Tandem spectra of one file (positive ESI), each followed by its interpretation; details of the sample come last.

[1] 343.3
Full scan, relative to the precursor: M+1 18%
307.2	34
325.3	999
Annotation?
Ion formula probably C20H39O2S+. This spectrum alone may not be enough to confirm it. RT 4263 s. CE 35.

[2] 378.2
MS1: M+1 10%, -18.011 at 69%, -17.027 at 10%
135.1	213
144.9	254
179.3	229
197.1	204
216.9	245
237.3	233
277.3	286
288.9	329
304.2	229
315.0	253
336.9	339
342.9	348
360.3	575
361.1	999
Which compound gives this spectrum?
Ion formula probably C18H36NO7+. This spectrum alone may not be enough to confirm it. RT 4265 s. CE 35.

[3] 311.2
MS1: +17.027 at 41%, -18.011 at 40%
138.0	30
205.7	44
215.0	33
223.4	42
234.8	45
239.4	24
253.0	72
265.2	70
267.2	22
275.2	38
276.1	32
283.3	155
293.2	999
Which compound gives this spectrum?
Ion formula probably C18H31O4+. This spectrum alone may not be enough to confirm it. RT 4267 s. CE 35.

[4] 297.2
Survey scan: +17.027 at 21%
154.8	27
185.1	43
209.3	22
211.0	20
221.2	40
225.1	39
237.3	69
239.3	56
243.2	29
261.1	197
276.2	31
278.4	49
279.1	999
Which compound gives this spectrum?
Ion formula probably C18H33O3+. This spectrum alone may not be enough to confirm it. RT 4267 s. CE 35.

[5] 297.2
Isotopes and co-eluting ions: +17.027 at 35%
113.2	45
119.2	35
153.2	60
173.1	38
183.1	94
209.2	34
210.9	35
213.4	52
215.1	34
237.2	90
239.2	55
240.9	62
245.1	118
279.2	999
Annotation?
Ion formula probably C18H33O3+. This spectrum alone may not be enough to confirm it. RT 4271 s. CE 35.

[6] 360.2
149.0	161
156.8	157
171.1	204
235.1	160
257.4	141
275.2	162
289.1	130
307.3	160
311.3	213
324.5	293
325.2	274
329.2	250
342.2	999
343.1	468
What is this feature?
Ion formula probably C18H34NO6+. This spectrum alone may not be enough to confirm it. The spectrum may be mixed. RT 4277 s. CE 35.

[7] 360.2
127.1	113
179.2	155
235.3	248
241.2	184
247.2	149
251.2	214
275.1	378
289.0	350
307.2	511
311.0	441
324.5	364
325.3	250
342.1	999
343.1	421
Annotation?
Ion formula probably C18H34NO6+. This spectrum alone may not be enough to confirm it. The spectrum may be mixed. RT 4278 s. CE 35.

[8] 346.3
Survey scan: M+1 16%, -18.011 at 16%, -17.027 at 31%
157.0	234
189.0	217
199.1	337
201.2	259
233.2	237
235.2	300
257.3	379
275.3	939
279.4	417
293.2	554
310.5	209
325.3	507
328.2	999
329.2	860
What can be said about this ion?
Ion formula probably C18H36NO5+. This spectrum alone may not be enough to confirm it. RT 4282 s. CE 35.

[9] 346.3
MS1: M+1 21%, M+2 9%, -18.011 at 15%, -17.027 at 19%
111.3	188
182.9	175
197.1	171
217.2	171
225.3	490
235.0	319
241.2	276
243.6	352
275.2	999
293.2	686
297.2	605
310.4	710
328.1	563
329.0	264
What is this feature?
Ion formula probably C18H36NO5+. This spectrum alone may not be enough to confirm it. RT 4284 s. CE 35.

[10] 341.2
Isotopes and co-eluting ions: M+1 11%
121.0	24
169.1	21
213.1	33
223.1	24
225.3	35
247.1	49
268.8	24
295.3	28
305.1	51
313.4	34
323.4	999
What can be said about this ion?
Ion formula probably C23H33O2+. This spectrum alone may not be enough to confirm it. RT 4284 s. CE 35.

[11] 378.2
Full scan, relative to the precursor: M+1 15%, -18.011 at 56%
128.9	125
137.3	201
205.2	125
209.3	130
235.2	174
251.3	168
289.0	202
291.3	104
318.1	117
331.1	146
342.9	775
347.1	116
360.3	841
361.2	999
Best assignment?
Ion formula probably C18H36NO7+. This spectrum alone may not be enough to confirm it. RT 4288 s. CE 35.

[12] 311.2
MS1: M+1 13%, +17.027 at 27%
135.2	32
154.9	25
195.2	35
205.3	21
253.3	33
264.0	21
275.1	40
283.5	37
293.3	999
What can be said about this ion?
Ion formula probably C18H31O4+. This spectrum alone may not be enough to confirm it. RT 4293 s. CE 35.

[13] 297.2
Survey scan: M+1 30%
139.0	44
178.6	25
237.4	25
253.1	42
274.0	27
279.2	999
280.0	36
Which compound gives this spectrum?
Ion formula probably C18H33O3+. This scan alone may not settle the call. RT 4293 s. CE 35.

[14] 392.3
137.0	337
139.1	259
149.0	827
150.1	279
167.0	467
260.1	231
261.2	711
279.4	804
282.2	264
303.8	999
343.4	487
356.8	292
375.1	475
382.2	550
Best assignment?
Ion formula probably C22H38N3O3+. This spectrum alone may not be enough to confirm it. The spectrum may be mixed. RT 4296 s. CE 35.

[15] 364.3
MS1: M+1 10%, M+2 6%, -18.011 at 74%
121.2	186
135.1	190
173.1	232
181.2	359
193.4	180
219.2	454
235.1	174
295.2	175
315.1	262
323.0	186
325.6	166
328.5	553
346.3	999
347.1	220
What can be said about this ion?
Ion formula probably C18H38NO6+. This spectrum alone may not be enough to confirm it. RT 4297 s. CE 35.

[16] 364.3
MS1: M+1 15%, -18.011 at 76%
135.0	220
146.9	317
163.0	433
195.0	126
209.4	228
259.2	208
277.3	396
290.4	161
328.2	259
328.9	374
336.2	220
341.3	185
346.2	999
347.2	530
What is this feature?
Ion formula probably C18H38NO6+. This spectrum alone may not be enough to confirm it. RT 4301 s. CE 35.

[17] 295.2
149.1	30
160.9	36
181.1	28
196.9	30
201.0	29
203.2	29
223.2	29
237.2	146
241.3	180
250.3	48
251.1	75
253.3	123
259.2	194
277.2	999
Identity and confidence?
Ion formula probably C18H31O3+. This spectrum alone may not be enough to confirm it. RT 4302 s. CE 35.

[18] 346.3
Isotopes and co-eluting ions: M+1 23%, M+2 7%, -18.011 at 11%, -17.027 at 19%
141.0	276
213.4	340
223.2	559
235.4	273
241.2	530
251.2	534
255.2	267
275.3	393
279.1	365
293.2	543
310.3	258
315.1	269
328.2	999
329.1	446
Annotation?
Ion formula probably C18H36NO5+. This spectrum alone may not be enough to confirm it. RT 4307 s. CE 35.

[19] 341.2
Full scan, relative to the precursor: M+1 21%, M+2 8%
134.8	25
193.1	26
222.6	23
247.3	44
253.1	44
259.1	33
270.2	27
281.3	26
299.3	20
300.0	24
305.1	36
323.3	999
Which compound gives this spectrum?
Ion formula probably C23H33O2+. This spectrum alone may not be enough to confirm it. RT 4307 s. CE 35.

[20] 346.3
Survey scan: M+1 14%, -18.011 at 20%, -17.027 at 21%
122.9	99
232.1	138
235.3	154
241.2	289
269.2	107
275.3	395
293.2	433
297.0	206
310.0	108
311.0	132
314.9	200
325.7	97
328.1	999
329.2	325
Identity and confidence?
Ion formula probably C18H36NO5+. This spectrum alone may not be enough to confirm it. RT 4310 s. CE 35.

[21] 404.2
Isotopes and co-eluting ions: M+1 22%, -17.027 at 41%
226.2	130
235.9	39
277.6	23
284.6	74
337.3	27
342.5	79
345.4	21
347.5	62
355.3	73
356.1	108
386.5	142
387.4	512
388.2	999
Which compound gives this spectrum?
Ion formula probably C22H30NO6+. This spectrum alone may not be enough to confirm it. RT 4317 s. CE 35.

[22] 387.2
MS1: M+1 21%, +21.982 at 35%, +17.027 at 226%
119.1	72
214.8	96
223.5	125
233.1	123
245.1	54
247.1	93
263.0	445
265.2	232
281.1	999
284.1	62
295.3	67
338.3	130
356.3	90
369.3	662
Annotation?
Ion formula probably C22H27O6+. This spectrum alone may not be enough to confirm it. RT 4318 s. CE 35.

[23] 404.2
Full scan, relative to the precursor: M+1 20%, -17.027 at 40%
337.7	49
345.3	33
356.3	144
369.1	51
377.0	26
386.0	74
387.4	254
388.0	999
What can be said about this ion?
Ion formula probably C22H30NO6+. This spectrum alone may not be enough to confirm it. RT 4320 s. CE 35.

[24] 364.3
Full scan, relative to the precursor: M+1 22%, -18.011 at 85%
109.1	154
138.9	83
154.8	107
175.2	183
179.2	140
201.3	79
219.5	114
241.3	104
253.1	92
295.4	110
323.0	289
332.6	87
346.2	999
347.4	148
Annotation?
Ion formula probably C18H38NO6+. This spectrum alone may not be enough to confirm it. RT 4323 s. CE 35.

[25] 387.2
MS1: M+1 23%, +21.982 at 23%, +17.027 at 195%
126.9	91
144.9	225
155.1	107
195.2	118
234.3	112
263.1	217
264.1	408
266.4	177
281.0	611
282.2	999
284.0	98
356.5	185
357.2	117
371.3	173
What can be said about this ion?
Ion formula probably C22H27O6+. This spectrum alone may not be enough to confirm it. RT 4325 s. CE 35.

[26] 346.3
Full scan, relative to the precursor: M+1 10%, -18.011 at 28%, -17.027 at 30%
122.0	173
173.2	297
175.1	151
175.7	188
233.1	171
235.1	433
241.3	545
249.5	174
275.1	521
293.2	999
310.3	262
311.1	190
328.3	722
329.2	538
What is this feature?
Ion formula probably C18H36NO5+. This spectrum alone may not be enough to confirm it. RT 4331 s. CE 35.

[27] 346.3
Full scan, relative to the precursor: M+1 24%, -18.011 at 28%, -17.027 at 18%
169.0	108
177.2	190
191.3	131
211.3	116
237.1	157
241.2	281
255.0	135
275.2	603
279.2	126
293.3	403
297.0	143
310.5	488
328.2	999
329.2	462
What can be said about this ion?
Ion formula probably C18H36NO5+. This spectrum alone may not be enough to confirm it. RT 4335 s. CE 35.

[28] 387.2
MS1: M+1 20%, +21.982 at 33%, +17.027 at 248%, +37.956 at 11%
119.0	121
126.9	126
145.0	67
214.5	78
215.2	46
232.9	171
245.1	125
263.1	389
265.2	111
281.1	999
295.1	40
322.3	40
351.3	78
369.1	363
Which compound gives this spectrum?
Ion formula probably C22H27O6+. This spectrum alone may not be enough to confirm it. RT 4340 s. CE 35.

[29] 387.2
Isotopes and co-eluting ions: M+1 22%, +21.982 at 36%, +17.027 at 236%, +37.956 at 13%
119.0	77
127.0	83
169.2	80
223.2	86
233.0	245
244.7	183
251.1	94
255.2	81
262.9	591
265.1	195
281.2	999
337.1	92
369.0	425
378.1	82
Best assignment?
Ion formula probably C22H27O6+. This spectrum alone may not be enough to confirm it. RT 4342 s. CE 35.

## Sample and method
MS platform: LTQ-FT (Thermo Fisher Scientific)
This injection: blank or medium control
Data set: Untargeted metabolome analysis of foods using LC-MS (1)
